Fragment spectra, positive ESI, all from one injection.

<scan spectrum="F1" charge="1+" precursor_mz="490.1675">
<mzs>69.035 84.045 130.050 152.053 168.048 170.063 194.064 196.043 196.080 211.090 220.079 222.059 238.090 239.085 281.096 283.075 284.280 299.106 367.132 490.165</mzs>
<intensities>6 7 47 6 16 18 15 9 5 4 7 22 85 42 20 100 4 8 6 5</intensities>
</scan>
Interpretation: By mass alone: 130.050 C5H8NO3+, 84.045 C4H6NO+, 69.035 C4H5O+. Ranked ion formulas (unconfirmed): C23H28N3O7S+ (score 0.10, explains 97%). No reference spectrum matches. Retention 807 s.

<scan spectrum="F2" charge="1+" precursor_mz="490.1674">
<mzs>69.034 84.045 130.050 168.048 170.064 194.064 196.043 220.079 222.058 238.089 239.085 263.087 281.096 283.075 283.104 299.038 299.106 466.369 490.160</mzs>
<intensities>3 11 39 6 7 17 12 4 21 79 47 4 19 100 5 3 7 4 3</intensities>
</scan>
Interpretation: By mass alone: 130.050 C5H8NO3+, 84.045 C4H6NO+. Ranked ion formulas (unconfirmed): C23H28N3O7S+ (score 0.14, explains 97%). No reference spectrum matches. Retention 808 s.

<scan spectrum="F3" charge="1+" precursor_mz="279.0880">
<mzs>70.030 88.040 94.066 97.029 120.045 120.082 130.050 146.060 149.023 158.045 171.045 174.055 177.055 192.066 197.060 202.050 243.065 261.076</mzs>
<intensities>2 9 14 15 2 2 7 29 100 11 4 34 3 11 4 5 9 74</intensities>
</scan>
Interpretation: Ion C14H15O6+, likely [M+H]+ of C14H14O6; structure open. A better scan would help confirm this. Confidence 0.89. Retention 808 s.
Assigned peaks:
m/z 261.076 C14H13O5+
m/z 243.065 C14H11O4+
m/z 197.060 C13H9O2+
m/z 171.045 C11H7O2+
m/z 149.023 C8H5O3+
m/z 97.029 C5H5O2+

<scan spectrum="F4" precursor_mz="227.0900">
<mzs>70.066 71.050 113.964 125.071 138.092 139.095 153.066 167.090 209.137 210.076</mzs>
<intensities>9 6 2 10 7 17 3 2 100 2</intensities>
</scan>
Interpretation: By mass alone: 71.050 C4H7O+, 70.066 C4H8N+. No confident formula. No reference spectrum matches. Retention 808 s.

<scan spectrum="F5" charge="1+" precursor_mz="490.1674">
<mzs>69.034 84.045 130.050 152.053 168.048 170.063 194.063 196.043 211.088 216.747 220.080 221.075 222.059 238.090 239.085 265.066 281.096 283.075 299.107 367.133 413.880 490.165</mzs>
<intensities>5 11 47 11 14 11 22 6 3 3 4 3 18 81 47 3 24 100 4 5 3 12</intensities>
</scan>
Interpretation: By mass alone: 130.050 C5H8NO3+, 84.045 C4H6NO+, 69.034 C4H5O+. Ranked ion formulas (unconfirmed): C23H28N3O7S+ (score 0.09, explains 98%). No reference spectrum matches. Retention 809 s.

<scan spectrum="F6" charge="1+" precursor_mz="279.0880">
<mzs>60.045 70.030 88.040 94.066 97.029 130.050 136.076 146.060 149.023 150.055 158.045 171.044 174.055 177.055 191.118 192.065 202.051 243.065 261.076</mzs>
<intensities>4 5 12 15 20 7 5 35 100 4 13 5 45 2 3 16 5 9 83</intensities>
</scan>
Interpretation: Ion C14H15O6+, likely [M+H]+ of C14H14O6; structure open. A better scan would help confirm this. Confidence 0.81. Retention 810 s.
Assigned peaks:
m/z 261.076 C14H13O5+
m/z 243.065 C14H11O4+
m/z 171.044 C11H7O2+
m/z 149.023 C8H5O3+
m/z 97.029 C5H5O2+

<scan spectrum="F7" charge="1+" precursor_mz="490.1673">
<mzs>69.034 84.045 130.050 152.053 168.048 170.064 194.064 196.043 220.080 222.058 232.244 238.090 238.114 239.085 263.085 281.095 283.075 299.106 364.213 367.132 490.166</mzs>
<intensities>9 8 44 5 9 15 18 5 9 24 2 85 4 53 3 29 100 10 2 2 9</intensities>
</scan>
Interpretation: By mass alone: 130.050 C5H8NO3+, 84.045 C4H6NO+, 69.034 C4H5O+. Ranked ion formulas (unconfirmed): C23H28N3O7S+ (score 0.11, explains 96%). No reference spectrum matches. Retention 811 s.

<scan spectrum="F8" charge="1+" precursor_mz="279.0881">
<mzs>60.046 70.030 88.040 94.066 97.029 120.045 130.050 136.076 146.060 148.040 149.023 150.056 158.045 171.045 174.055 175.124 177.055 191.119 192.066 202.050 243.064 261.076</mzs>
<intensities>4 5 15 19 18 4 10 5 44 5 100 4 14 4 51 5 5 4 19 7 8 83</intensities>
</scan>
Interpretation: Ion C14H15O6+, likely [M+H]+ of C14H14O6; structure open. A better scan would help confirm this. Confidence 0.82. Retention 811 s.
Assigned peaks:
m/z 261.076 C14H13O5+
m/z 177.055 C10H9O3+
m/z 171.045 C11H7O2+
m/z 149.023 C8H5O3+
m/z 97.029 C5H5O2+

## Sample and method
Sample origin: Streptomyces coelicolor
Acquired on: Diones UltiMate 3000
Study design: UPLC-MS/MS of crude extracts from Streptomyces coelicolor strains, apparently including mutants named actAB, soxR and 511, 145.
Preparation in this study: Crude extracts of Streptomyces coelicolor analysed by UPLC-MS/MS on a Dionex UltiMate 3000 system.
Data set: Streptomyces data August 2019
